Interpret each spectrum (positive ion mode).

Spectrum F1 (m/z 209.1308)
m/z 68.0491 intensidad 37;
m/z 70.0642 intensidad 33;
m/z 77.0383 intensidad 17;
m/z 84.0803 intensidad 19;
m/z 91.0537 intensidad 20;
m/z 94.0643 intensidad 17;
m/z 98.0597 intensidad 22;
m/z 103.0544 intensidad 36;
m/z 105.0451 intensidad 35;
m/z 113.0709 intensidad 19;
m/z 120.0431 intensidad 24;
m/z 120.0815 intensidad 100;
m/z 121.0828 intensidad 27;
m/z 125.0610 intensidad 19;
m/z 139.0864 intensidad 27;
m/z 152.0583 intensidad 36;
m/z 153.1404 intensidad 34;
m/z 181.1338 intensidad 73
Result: Precursor loses CO to 181.1338. Ion formula probably C11H17N2O2+. (p = 0.78). Retention time: 1.7 min.

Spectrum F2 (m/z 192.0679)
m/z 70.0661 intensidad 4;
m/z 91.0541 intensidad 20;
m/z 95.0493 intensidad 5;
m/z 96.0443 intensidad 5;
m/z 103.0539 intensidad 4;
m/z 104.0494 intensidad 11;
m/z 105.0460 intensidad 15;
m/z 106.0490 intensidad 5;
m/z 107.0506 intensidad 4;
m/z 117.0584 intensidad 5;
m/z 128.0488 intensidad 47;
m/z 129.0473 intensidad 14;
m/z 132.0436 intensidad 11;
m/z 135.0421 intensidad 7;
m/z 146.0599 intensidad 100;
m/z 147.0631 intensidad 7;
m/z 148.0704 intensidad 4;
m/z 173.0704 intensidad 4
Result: Precursor loses CH2O2 to 146.0599, C2H4O2 to 132.0436, CH2O2 + H2O to 128.0488. Peaks explained: 146.0599 C9H8NO+, 132.0436 C8H6NO+, 128.0488 C9H6N+, 104.0494 C7H6N+, 95.0493 C6H7O+, 91.0541 C7H7+. [M+H]+ of C10H9NO3, probably (2-oxo-2,3-dihydro-1H-indol-3-yl)acetic acid, O=C(O)CC1C(O)=Nc2ccccc21. (p = 0.83). Retention time: 1.8 min.
Structure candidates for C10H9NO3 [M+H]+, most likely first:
- (2-oxo-2,3-dihydro-1H-indol-3-yl)acetic acid, O=C(O)CC1C(O)=Nc2ccccc21 83%
- other 17%

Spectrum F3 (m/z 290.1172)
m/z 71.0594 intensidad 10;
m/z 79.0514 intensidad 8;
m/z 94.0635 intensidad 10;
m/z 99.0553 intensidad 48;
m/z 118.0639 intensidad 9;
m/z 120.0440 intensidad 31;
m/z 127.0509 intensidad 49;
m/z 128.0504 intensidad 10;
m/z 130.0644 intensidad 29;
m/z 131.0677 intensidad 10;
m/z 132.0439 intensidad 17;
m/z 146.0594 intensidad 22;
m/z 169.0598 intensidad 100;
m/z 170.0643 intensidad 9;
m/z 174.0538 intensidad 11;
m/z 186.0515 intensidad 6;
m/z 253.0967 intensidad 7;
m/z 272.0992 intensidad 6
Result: By mass alone: 130.0644 C9H8N+, 99.0553 C4H7N2O+, 71.0594 C3H7N2+. Formula candidates: C14H16N3O4+, score 0.13. Retention time: 1.8 min.

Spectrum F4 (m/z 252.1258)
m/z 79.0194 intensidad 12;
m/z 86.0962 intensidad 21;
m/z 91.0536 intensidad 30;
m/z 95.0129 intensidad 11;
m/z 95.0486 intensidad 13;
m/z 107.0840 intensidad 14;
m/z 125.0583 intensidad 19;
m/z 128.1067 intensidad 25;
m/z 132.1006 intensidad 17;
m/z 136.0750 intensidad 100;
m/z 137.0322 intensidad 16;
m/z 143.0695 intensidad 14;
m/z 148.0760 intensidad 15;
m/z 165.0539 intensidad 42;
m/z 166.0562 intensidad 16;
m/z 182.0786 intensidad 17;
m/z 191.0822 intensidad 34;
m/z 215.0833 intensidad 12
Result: [M+H]+ of C13H17NO4; best candidate, uncertain: Tyr-C4:0, CCCC(=O)NC(Cc1ccc(O)cc1)C(=O)O. (p = 0.52). Retention time: 1.8 min.
Structure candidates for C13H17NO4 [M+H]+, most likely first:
- Tyr-C4:0, CCCC(=O)NC(Cc1ccc(O)cc1)C(=O)O 52%
- CC(C)C(=O)NC(Cc1ccc(O)cc1)C(=O)O 5%
- other 43%

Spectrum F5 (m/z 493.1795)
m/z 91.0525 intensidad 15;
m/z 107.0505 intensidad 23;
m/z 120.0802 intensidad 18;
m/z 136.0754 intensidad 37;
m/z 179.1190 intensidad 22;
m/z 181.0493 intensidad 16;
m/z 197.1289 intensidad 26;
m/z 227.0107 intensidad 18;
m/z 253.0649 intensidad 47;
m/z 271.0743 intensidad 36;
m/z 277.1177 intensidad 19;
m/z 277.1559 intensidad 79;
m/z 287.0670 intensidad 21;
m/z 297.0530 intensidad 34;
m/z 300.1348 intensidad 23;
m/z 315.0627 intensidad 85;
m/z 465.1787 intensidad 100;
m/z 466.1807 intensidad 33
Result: Precursor loses CO to 465.1787. By mass alone: 120.0802 C8H10N+. Retention time: 1.8 min.

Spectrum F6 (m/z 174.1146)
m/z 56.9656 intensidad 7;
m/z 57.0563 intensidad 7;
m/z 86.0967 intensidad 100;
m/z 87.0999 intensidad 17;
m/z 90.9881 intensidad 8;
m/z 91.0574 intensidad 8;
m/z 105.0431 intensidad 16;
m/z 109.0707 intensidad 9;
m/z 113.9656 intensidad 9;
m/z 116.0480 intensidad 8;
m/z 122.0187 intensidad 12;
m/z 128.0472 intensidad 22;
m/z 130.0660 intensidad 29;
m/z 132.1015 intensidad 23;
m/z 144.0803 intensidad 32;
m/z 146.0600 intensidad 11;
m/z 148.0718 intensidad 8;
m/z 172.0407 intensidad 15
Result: Precursor loses C2H2O to 132.1015. Likely formula C8H15NO3 ([M+H]+, ion C8H16NO3+). (p = 0.85). Retention time: 1.8 min.
Structure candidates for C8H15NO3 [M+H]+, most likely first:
- N-acetyl-l-leucine, CC(=O)NC(CC(C)C)C(=O)O 26%
- N-Acetyl-allo-isoleucine, CCC(C)C(NC(C)=O)C(=O)O 9%
- N-acetyl-d-norleucine, CCCCC(NC(C)=O)C(=O)O 9%
- other 56%

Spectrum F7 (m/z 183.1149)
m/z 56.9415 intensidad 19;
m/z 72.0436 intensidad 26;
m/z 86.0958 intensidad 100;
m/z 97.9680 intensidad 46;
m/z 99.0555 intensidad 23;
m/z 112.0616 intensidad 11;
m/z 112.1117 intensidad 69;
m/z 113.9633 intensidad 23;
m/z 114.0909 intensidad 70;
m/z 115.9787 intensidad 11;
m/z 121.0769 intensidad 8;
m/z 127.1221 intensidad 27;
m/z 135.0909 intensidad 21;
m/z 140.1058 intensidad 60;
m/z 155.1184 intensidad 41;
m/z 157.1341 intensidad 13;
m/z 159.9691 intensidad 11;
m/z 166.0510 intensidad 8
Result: Precursor loses CO to 155.1184. Ion formula probably C9H15N2O2+. The call may need more than this one scan. (p = 0.81). Retention time: 1.9 min.

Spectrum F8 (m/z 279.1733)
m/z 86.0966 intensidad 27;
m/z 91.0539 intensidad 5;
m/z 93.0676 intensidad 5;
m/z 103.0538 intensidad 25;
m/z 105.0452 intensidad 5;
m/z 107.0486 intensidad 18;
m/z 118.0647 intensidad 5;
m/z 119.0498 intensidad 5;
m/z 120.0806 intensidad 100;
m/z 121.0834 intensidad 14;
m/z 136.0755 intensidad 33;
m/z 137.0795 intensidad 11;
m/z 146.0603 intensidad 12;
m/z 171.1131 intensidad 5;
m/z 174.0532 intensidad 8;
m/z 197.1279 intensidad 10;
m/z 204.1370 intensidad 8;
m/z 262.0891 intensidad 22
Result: [M+H]+ of C15H22N2O3; probably H-Ile-Phe, CCC(C)C(N)C(=O)NC(Cc1ccccc1)C(=O)O or a near isomer. Class: Carboxylic acids and derivatives. (p = 0.78). Retention time: 1.9 min.
Structure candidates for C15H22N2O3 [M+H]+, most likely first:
- H-Leu-Phe-OH, CC(C)CC(N)C(=O)NC(Cc1ccccc1)C(=O)O 30%
- H-Ile-Phe, CCC(C)C(N)C(=O)NC(Cc1ccccc1)C(=O)O 12%
- other 58%

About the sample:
Mass spectrometer: Xevo G2 Q-Tof
This injection: run type: medium control
Title: Stachybotrys at
